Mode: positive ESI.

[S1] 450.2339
**strong [above 15% of base peak]** 155.0701, 173.0807, 217.1069 [C10H17O5+], 433.2062 [C20H33O10+ (NH3 lost)], 434.2098
**weak [below 15%]** 83.0505 [C5H7O+], 111.0443 [C6H7O2+], 156.0735, 389.1802 [C18H29O9+ (C2H7NO lost)]
Result: [M+NH4]+ of C20H32O10, probably 1,4,7,14,17,20-hexaoxacyclohexacosane-8,13,21,26-tetrone, O=C1CCCCC(=O)OCCOCCOC(=O)CCCCC(=O)OCCOCCO1. Likely class: Carboxylic acids and derivatives. It comes off at 0.4 min.
Ranked candidates for C20H32O10 [M+NH4]+: 1,4,7,14,17,20-hexaoxacyclohexacosane-8,13,21,26-tetrone, O=C1CCCCC(=O)OCCOCCOC(=O)CCCCC(=O)OCCOCCO1: 74%; not listed: 26%

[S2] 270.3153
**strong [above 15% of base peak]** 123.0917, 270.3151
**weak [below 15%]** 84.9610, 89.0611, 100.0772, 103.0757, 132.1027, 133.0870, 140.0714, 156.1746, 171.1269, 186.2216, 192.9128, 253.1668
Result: Best ion formula, uncertain: C18H40N+. It comes off at 0.4 min.

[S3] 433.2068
**strong [above 15% of base peak]** 111.0443 [C6H7O2+], 155.0701, 173.0807, 433.2063 [C20H33O10+ (precursor)]
**weak [below 15%]** 83.0497 [C5H7O+], 127.0754 [C7H11O2+], 129.0546 [C6H9O3+], 156.0735, 217.1068 [C10H17O5+], 389.1802 [C18H29O9+ (C2H4O lost)]
Result: [M+H]+ of C20H32O10; best candidate, uncertain: 1,4,7,14,17,20-hexaoxacyclohexacosane-8,13,21,26-tetrone, O=C1CCCCC(=O)OCCOCCOC(=O)CCCCC(=O)OCCOCCO1. Likely class: Carboxylic acids and derivatives. It comes off at 0.4 min.
Ranked candidates for C20H32O10 [M+H]+: 1,4,7,14,17,20-hexaoxacyclohexacosane-8,13,21,26-tetrone, O=C1CCCCC(=O)OCCOCCOC(=O)CCCCC(=O)OCCOCCO1: 67%; not listed: 33%

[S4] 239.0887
**strong [above 15% of base peak]** 89.0602 [C4H9O2+], 239.0887 [C10H16NaO5+ (precursor)]
**weak [below 15%]** 84.9606, 133.0873, 169.9340, 171.9234, 188.9265, 192.0765, 195.1249, 200.9205, 203.9401, 209.1062, 211.9433, 218.9312
Result: Best ion formula, uncertain: C10H16NaO5+. Another ion of the same compound would help confirm this. It comes off at 0.4 min.

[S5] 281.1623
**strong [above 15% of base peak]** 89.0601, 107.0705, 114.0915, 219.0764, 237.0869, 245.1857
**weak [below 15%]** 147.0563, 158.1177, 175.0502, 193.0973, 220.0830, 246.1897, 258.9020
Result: Best ion formula, uncertain: C12H25O7+. This spectrum alone may not be enough to confirm it. Some main peaks are unassigned, so the spectrum may be mixed. It comes off at 0.4 min.

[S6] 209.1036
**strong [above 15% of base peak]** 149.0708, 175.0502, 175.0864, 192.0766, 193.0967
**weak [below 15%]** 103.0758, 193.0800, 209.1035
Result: Likely formula C9H12N4O2 ([M+H]+, ion C9H13N4O2+). Some main peaks are unassigned, so the spectrum may be mixed. It comes off at 0.4 min.

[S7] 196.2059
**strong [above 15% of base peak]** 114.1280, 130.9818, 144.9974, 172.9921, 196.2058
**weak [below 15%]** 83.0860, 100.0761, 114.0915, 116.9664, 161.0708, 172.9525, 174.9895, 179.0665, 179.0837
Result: Composition C13H26N+; not identified further. This scan alone may not settle the call. It comes off at 0.5 min.

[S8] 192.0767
**strong [above 15% of base peak]** 87.0446 [C4H7O2+], 106.0658 [C7H8N+ (C2H2N2O2 lost)], 107.9601, 121.0762 [C7H9N2+ (C2HNO2 lost)], 135.0458 [C8H7O2+ (CH3N3 lost)], 142.9801, 149.0709 [C8H9N2O+ (HNCO lost)], 164.0944, 165.1044, 170.9730, 175.0502 [C9H7N2O2+ (NH3 lost)], 175.0863, 188.9272, 192.0796 [C9H10N3O2+ (precursor)]
Result: Likely formula C9H9N3O2 ([M+H]+, ion C9H10N3O2+). It comes off at 0.5 min.

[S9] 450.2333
**strong [above 15% of base peak]** 155.0701, 173.0808, 217.1067 [C10H17O5+], 433.2064 [C20H33O10+ (NH3 lost)], 434.2098
**weak [below 15%]** 83.0505 [C5H7O+], 111.0457 [C6H7O2+], 129.0562 [C6H9O3+], 156.0759, 389.1808 [C18H29O9+ (C2H7NO lost)]
Result: [M+NH4]+ of C20H32O10, probably 1,4,7,14,17,20-hexaoxacyclohexacosane-8,13,21,26-tetrone, O=C1CCCCC(=O)OCCOCCOC(=O)CCCCC(=O)OCCOCCO1. Likely class: Carboxylic acids and derivatives. It comes off at 0.5 min.
Ranked candidates for C20H32O10 [M+NH4]+: 1,4,7,14,17,20-hexaoxacyclohexacosane-8,13,21,26-tetrone, O=C1CCCCC(=O)OCCOCCOC(=O)CCCCC(=O)OCCOCCO1: 74%; not listed: 26%

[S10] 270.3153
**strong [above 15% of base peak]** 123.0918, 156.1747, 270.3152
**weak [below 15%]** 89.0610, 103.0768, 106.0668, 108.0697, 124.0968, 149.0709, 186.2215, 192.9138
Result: Best ion formula, uncertain: C18H40N+. This scan alone may not settle the call. It comes off at 0.5 min.

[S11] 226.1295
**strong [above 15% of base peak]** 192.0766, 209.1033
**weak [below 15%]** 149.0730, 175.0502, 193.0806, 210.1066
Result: Best ion formula, uncertain: C9H16N5O2+. Some main peaks are unassigned, so the spectrum may be mixed. It comes off at 0.5 min.

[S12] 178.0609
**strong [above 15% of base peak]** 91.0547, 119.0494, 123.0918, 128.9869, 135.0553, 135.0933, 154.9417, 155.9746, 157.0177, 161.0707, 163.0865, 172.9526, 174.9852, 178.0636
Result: Likely formula C8H7N3O2 ([M+H]+, ion C8H8N3O2+). Some main peaks are unassigned, so the spectrum may be mixed. It comes off at 0.5 min.

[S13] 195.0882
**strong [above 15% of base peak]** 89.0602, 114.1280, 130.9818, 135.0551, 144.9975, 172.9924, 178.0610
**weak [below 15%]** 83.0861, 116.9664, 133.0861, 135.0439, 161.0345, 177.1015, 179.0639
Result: Composition C8H11N4O2+; not identified further. It comes off at 0.5 min.

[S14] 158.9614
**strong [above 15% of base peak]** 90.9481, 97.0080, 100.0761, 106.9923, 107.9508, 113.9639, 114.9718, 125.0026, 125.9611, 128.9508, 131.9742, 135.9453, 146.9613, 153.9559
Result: Reads as inorganic or metal-containing ion. It comes off at 0.5 min.

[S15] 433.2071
**strong [above 15% of base peak]** 155.0701, 173.0808, 433.2065 [C20H33O10+ (precursor)]
**weak [below 15%]** 83.0497 [C5H7O+], 111.0443 [C6H7O2+], 127.0754 [C7H11O2+], 129.0547 [C6H9O3+], 156.0735, 217.1068 [C10H17O5+], 389.1802 [C18H29O9+ (C2H4O lost)]
Result: [M+H]+ of C20H32O10; best candidate, uncertain: 1,4,7,14,17,20-hexaoxacyclohexacosane-8,13,21,26-tetrone, O=C1CCCCC(=O)OCCOCCOC(=O)CCCCC(=O)OCCOCCO1. Likely class: Carboxylic acids and derivatives. It comes off at 0.5 min.
Ranked candidates for C20H32O10 [M+H]+: 1,4,7,14,17,20-hexaoxacyclohexacosane-8,13,21,26-tetrone, O=C1CCCCC(=O)OCCOCCOC(=O)CCCCC(=O)OCCOCCO1: 67%; not listed: 33%

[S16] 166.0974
**strong [above 15% of base peak]** 123.0918 [C7H11N2+ (HNCO lost)], 130.9818, 144.9974, 149.0708 [C8H9N2O+ (NH3 lost)]
**weak [below 15%]** 84.9602, 116.9664, 121.0761 [C7H9N2+ (CH3NO lost)], 124.0757 [C7H10NO+ (CH2N2 lost)], 125.1074, 126.0914 [C7H12NO+ (CN2 lost)], 143.0021, 144.0013, 150.0744, 166.0966 [C8H12N3O+ (precursor)]
Result: Likely formula C8H11N3O ([M+H]+, ion C8H12N3O+). It comes off at 0.5 min.

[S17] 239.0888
**strong [above 15% of base peak]** 89.0602 [C4H9O2+], 192.0768, 239.0887 [C10H16NaO5+ (precursor)]
**weak [below 15%]** 84.9610, 103.0396 [C4H7O3+], 113.9651, 133.0861, 178.0635, 195.0880, 195.1228, 200.9202, 209.1031, 214.0181, 218.0136
Result: [M+Na]+ of C10H16O5; best candidate, uncertain: Lactone G (AA-DEG), O=C1CCCCC(=O)OCCOCCO1. Another ion of the same compound would help confirm this. It comes off at 0.5 min.

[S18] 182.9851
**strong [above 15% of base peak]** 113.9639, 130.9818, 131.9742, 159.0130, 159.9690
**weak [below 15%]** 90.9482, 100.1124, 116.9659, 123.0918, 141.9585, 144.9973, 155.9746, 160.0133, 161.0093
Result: Reads as inorganic or metal-containing ion. It comes off at 0.5 min.

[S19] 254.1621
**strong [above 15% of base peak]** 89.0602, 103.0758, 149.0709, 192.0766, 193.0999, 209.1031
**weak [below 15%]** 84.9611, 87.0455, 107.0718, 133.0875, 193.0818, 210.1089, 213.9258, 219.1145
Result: Losses from the precursor: C2H7N to 209.1031. Small ions: 89.0602 C4H9O2+. Possible markers: 89.0602 (polyethylene glycol unit). No formula scored well. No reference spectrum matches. It comes off at 0.5 min.

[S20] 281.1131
**strong [above 15% of base peak]** 88.0771 [C4H10NO+], 89.0602 [C4H9O2+], 107.0718 [C4H11O3+], 175.0525 [C9H7N2O2+], 193.0999 [C10H13N2O2+ (C3H4O3 lost)], 219.0761 [C11H11N2O3+ (C2H6O2 lost)], 237.0864 [C11H13N2O4+ (C2H4O lost)], 245.1857
**weak [below 15%]** 87.0452 [C4H7O2+], 114.0929 [C6H12NO+], 147.0565 [C8H7N2O+], 149.0728 [C8H9N2O+], 220.0827
Result: Best ion formula, uncertain: C13H17N2O5+. This scan alone may not settle the call. It comes off at 0.5 min.
Ranked candidates for C13H18N2O6 [M+H-H2O]+: Cc1ccc(NC(=O)OCCO)cc1NC(=O)OCCO: 16%; not listed: 84%

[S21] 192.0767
**strong [above 15% of base peak]** 87.0446 [C4H7O2+], 88.0399 [C3H6NO2+], 106.0665 [C7H8N+ (C2H2N2O2 lost)], 107.0733, 107.9601, 135.0457 [C8H7O2+ (CH3N3 lost)], 142.9783, 147.0552 [C8H7N2O+ (CH3NO lost)], 149.0708 [C8H9N2O+ (HNCO lost)], 170.9728, 175.0503 [C9H7N2O2+ (NH3 lost)], 175.0890, 177.0658, 192.0767 [C9H10N3O2+ (precursor)]
Result: Likely formula C9H9N3O2 ([M+H]+, ion C9H10N3O2+). It comes off at 0.6 min.

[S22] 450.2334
**strong [above 15% of base peak]** 155.0701, 173.0832, 217.1068 [C10H17O5+], 433.2066 [C20H33O10+ (NH3 lost)], 434.2102
**weak [below 15%]** 83.0503 [C5H7O+], 111.0443 [C6H7O2+], 129.0563 [C6H9O3+], 156.0757, 389.1801 [C18H29O9+ (C2H7NO lost)]
Result: [M+NH4]+ of C20H32O10, probably 1,4,7,14,17,20-hexaoxacyclohexacosane-8,13,21,26-tetrone, O=C1CCCCC(=O)OCCOCCOC(=O)CCCCC(=O)OCCOCCO1. Likely class: Carboxylic acids and derivatives. It comes off at 0.6 min.
Ranked candidates for C20H32O10 [M+NH4]+: 1,4,7,14,17,20-hexaoxacyclohexacosane-8,13,21,26-tetrone, O=C1CCCCC(=O)OCCOCCOC(=O)CCCCC(=O)OCCOCCO1: 74%; not listed: 26%

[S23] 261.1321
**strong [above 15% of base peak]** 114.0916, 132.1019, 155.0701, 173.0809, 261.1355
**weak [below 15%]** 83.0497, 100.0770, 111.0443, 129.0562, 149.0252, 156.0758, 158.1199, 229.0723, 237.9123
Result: Small ions: 158.1199 C8H16NO2+. No formula scored well. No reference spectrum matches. It comes off at 0.6 min.

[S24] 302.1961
**strong [above 15% of base peak]** 102.0929 [C5H12NO+], 162.0784 [C6H12NO4+], 202.1069 [C9H16NO4+], 226.8974, 275.0305, 302.1961 [C15H28NO5+ (precursor)]
**weak [below 15%]** 99.8503, 123.1186 [C9H15+], 145.0514 [C6H9O4+], 155.0718, 203.1132, 208.8853, 257.0171, 280.8702
Result: [M+H]+ of C15H27NO5; best candidate, uncertain: CC1(C)CC(O)CC(C)(C)N1CCOC(=O)CCC(=O)O. It comes off at 0.6 min.
Ranked candidates for C15H27NO5 [M+H]+: CC1(C)CC(O)CC(C)(C)N1CCOC(=O)CCC(=O)O: 52%; not listed: 48%

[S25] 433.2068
**strong [above 15% of base peak]** 111.0442 [C6H7O2+], 155.0701, 173.0807, 217.1068 [C10H17O5+], 433.2063 [C20H33O10+ (precursor)]
**weak [below 15%]** 83.0496 [C5H7O+], 127.0754 [C7H11O2+], 129.0546 [C6H9O3+], 156.0734, 389.1800 [C18H29O9+ (C2H4O lost)]
Result: [M+H]+ of C20H32O10; best candidate, uncertain: 1,4,7,14,17,20-hexaoxacyclohexacosane-8,13,21,26-tetrone, O=C1CCCCC(=O)OCCOCCOC(=O)CCCCC(=O)OCCOCCO1. Likely class: Carboxylic acids and derivatives. It comes off at 0.6 min.
Ranked candidates for C20H32O10 [M+H]+: 1,4,7,14,17,20-hexaoxacyclohexacosane-8,13,21,26-tetrone, O=C1CCCCC(=O)OCCOCCOC(=O)CCCCC(=O)OCCOCCO1: 67%; not listed: 33%

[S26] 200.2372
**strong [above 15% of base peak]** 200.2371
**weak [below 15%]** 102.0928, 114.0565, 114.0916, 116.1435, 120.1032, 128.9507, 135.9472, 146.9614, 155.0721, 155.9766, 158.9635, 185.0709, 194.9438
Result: Best ion formula, uncertain: C13H30N+. This scan alone may not settle the call. It comes off at 0.6 min.

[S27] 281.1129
**strong [above 15% of base peak]** 88.0769 [C4H10NO+], 89.0602 [C4H9O2+], 107.0704 [C4H11O3+], 175.0523 [C9H7N2O2+], 193.0999 [C10H13N2O2+ (C3H4O3 lost)], 219.0761 [C11H11N2O3+ (C2H6O2 lost)], 237.0870 [C11H13N2O4+ (C2H4O lost)]
**weak [below 15%]** 87.0454 [C4H7O2+], 147.0564 [C8H7N2O+], 149.0722 [C8H9N2O+], 220.0827, 245.1886
Result: Best ion formula, uncertain: C13H17N2O5+. This scan alone may not settle the call. It comes off at 0.7 min.
Ranked candidates for C13H18N2O6 [M+H-H2O]+: Cc1ccc(NC(=O)OCCO)cc1NC(=O)OCCO: 16%; not listed: 84%

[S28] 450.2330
**strong [above 15% of base peak]** 155.0701, 173.0807, 217.1069 [C10H17O5+], 433.2064 [C20H33O10+ (NH3 lost)], 434.2094
**weak [below 15%]** 83.0496 [C5H7O+], 111.0442 [C6H7O2+], 156.0736, 389.1805 [C18H29O9+ (C2H7NO lost)]
Result: [M+NH4]+ of C20H32O10, probably 1,4,7,14,17,20-hexaoxacyclohexacosane-8,13,21,26-tetrone, O=C1CCCCC(=O)OCCOCCOC(=O)CCCCC(=O)OCCOCCO1. Likely class: Carboxylic acids and derivatives. It comes off at 0.7 min.
Ranked candidates for C20H32O10 [M+NH4]+: 1,4,7,14,17,20-hexaoxacyclohexacosane-8,13,21,26-tetrone, O=C1CCCCC(=O)OCCOCCOC(=O)CCCCC(=O)OCCOCCO1: 74%; not listed: 26%

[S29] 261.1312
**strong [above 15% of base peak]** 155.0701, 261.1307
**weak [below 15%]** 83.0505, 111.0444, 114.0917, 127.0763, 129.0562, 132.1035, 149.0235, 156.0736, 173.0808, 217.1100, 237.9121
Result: Likely magnesium adduct ion: MgC12H19N3O2+. It comes off at 0.7 min.

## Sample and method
Organism or sample type: Homo sapiens
MS platform: Q Exactive
Preparation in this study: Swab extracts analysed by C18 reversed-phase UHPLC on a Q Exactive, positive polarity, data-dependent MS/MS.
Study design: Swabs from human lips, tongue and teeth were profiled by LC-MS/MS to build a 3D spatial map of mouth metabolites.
Material: mouth swab
Method: C18 RP-UHPLC, Q Exactive, positive mode
Study: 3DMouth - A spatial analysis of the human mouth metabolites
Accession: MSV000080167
